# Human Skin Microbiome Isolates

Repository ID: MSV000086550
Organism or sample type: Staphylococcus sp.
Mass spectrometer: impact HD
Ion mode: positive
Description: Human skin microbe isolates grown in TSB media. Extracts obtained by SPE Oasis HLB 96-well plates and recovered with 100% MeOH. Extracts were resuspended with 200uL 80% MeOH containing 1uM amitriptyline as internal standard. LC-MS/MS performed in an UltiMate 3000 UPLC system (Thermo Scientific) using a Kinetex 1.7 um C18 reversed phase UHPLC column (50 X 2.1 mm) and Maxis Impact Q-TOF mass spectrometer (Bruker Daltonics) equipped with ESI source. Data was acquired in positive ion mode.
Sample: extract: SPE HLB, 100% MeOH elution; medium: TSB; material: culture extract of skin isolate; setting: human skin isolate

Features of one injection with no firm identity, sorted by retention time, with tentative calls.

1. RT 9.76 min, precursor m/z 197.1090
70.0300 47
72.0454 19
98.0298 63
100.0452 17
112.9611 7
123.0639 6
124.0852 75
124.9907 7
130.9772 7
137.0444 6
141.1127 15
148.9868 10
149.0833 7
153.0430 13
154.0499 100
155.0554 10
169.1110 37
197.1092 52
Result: Likely inorganic or metal-containing ion. This scan alone may not settle the call.

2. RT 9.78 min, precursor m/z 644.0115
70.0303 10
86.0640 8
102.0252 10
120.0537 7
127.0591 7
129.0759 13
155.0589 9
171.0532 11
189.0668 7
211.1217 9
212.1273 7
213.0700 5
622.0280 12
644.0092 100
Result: Likely inorganic or metal-containing ion. This scan alone may not settle the call.

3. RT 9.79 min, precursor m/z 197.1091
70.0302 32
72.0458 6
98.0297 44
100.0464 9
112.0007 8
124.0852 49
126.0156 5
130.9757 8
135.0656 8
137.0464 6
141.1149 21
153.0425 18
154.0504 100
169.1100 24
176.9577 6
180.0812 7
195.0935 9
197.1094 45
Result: Likely inorganic or metal-containing ion. This scan alone may not settle the call.

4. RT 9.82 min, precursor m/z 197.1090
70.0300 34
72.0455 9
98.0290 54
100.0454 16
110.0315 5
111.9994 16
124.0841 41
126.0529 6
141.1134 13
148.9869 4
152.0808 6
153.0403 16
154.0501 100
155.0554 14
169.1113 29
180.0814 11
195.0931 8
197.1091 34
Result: Likely inorganic or metal-containing ion. This scan alone may not settle the call.
